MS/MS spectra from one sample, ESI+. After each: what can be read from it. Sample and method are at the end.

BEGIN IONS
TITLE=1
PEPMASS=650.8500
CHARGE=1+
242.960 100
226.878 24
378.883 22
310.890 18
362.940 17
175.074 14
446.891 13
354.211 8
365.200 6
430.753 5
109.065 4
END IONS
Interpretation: Likely inorganic or metal-containing ion. RT 13.5 min.

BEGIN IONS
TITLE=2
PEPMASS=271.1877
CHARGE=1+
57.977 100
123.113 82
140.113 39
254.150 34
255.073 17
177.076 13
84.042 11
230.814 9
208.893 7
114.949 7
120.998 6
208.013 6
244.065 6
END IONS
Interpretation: Ion formula C13H28NaO4+; adduct and structure open. Another ion of the same compound would help confirm this. Some main peaks are unassigned, so the spectrum may be mixed. RT 13.1 min.

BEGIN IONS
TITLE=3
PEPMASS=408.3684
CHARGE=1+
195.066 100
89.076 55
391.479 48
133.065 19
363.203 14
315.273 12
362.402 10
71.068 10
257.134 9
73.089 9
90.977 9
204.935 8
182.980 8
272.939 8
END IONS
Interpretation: No formula scored well. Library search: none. RT 13.9 min.

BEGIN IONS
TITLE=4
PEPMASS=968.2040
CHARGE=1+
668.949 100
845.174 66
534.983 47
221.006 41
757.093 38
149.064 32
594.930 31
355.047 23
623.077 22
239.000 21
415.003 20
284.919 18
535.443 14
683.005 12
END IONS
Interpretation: Likely siloxane background ion. This scan alone may not settle the call. RT 13.1 min.

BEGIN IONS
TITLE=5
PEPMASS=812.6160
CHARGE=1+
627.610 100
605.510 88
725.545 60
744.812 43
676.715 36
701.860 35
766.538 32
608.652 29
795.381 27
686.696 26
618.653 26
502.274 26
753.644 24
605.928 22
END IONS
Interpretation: Tentative composition C46H87NO8P+. RT 12.5 min.

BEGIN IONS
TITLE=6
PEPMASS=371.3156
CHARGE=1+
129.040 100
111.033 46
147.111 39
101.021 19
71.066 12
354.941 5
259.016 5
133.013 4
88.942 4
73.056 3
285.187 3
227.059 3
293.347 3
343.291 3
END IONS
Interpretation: Ion formula C22H43O4+; adduct and structure open. This scan alone may not settle the call. Some main peaks are unassigned, so the spectrum may be mixed. RT 14.0 min.

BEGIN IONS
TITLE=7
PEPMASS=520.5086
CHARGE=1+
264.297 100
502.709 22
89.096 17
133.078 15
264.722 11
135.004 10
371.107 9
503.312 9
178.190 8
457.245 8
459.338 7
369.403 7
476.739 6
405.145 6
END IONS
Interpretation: Tentative composition C34H66NO2+. Another ion of the same compound would help confirm this. Some main peaks are unassigned, so the spectrum may be mixed. RT 12.5 min.

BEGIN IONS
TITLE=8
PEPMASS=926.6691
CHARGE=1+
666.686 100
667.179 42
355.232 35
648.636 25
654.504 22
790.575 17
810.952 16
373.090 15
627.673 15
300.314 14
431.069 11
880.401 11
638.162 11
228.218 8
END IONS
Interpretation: Tentative composition C48H97NO13P+. RT 13.5 min.

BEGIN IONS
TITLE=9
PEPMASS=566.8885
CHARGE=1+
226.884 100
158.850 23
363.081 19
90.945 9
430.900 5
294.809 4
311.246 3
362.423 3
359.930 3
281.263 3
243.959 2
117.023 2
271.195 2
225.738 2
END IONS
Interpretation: Likely inorganic or metal-containing ion. RT 14.3 min.

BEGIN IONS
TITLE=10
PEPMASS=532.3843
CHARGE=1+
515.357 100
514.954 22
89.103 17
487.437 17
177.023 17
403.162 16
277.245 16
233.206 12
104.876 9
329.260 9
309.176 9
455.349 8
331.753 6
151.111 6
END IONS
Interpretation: Neutral losses: NH3 to 515.357. Fragments with one fitting formula: 151.111 C10H15O+. No formula scored well. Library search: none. RT 13.3 min.

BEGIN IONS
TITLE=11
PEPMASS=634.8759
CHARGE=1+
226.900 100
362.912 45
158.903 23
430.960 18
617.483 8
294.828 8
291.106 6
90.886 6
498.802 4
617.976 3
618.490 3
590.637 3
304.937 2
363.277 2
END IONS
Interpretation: Likely inorganic or metal-containing ion. RT 13.9 min.

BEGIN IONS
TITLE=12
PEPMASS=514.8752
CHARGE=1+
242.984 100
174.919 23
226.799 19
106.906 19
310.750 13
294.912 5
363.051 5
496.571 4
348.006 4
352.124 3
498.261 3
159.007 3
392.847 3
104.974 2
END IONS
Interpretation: Likely inorganic or metal-containing ion. RT 14.4 min.

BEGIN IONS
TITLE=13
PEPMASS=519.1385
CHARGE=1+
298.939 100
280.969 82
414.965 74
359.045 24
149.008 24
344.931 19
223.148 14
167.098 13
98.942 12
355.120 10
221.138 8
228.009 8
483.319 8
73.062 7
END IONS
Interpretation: Likely siloxane background ion. This scan alone may not settle the call. RT 12.0 min.

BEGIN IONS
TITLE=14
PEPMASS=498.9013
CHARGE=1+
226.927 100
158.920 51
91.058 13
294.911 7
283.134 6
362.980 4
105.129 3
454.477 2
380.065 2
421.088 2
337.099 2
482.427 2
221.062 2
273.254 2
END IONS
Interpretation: Likely inorganic or metal-containing ion. RT 12.0 min.

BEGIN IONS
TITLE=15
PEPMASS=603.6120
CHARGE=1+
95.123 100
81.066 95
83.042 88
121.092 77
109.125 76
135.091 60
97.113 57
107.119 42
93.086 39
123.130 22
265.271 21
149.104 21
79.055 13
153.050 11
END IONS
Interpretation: Fragments with one fitting formula: 135.091 C8H11N2+. No formula scored well. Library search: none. RT 12.5 min.

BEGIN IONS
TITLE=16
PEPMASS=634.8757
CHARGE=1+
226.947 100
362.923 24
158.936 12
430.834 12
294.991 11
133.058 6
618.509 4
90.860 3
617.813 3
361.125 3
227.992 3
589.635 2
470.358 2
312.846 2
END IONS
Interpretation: Likely inorganic or metal-containing ion. RT 13.3 min.

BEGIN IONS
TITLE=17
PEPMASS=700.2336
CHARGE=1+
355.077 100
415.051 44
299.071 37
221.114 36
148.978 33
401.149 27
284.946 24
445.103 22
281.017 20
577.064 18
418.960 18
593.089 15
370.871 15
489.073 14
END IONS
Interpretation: Likely siloxane background ion. This scan alone may not settle the call. RT 11.7 min.

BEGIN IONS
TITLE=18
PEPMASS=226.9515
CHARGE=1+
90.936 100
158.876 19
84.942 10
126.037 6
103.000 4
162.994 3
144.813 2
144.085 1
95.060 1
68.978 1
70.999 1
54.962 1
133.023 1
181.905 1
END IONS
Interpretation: Likely inorganic or metal-containing ion. RT 12.0 min.

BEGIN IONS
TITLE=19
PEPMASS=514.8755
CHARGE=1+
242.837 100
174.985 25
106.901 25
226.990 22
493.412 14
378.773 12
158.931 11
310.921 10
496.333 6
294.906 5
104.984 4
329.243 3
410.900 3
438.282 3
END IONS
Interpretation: Likely inorganic or metal-containing ion. RT 13.2 min.

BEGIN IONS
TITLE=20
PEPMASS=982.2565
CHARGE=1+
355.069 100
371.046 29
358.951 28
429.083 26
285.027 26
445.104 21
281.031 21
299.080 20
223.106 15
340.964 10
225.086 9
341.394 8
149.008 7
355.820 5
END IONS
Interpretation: Likely siloxane background ion. This scan alone may not settle the call. RT 14.3 min.

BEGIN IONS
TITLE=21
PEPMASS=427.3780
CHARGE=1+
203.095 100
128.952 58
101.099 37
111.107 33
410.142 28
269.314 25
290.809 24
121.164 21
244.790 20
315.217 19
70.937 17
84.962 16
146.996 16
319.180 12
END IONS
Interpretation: Tentative composition C26H51O4+. This scan alone may not settle the call. RT 12.4 min.

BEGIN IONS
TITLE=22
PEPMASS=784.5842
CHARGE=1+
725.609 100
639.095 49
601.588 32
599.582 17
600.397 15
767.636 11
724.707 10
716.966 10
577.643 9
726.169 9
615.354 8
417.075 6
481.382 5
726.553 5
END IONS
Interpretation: Tentative composition C44H83NO8P+. Some main peaks are unassigned, so the spectrum may be mixed. RT 12.2 min.

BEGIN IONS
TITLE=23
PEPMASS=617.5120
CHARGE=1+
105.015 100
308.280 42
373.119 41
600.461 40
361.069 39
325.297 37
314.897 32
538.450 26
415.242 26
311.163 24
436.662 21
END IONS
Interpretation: Tentative composition C37H70NaO5+. Another ion of the same compound would help confirm this. RT 14.4 min.

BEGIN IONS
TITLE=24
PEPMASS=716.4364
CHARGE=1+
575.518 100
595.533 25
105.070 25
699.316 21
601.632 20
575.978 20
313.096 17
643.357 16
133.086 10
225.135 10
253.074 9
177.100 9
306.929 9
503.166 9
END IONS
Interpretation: Fragments with one fitting formula: 133.086 C6H13O3+, 105.070 C8H9+. No formula scored well. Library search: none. RT 11.7 min.

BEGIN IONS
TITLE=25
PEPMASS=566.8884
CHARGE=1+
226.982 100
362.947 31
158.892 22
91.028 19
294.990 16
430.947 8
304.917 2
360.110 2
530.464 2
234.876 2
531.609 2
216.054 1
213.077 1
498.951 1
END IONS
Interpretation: Likely inorganic or metal-containing ion. RT 13.4 min.

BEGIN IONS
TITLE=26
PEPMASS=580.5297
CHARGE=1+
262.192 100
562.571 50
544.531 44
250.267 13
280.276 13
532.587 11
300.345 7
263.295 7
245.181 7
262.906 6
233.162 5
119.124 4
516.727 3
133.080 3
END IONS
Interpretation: Tentative composition C36H70NO4+. RT 12.5 min.

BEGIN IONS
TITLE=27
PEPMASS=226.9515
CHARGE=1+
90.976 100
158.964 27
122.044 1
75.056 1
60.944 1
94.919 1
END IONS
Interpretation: Likely inorganic or metal-containing ion. RT 13.7 min.

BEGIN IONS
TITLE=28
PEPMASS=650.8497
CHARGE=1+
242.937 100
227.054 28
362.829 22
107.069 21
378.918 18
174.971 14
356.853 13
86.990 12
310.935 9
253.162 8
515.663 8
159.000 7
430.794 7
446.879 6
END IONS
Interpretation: Likely inorganic or metal-containing ion. RT 12.3 min.

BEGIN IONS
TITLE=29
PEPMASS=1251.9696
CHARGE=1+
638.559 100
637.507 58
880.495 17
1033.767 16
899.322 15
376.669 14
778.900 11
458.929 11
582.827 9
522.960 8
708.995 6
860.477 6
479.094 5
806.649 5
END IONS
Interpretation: Tentative composition C78H132NaO10+. Another ion of the same compound would help confirm this. Some main peaks are unassigned, so the spectrum may be mixed. RT 11.9 min.

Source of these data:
Source: Komagataella phaffii
Instrument: Orbitrap ID-X
Method: reverse phase, positive mode, MSn (MS3) on Orbitrap ID-X
Material: yeast cells
Dataset: Komagataella phaffii lipids RP IDX
Tags: yeast, RP, lipids
Repository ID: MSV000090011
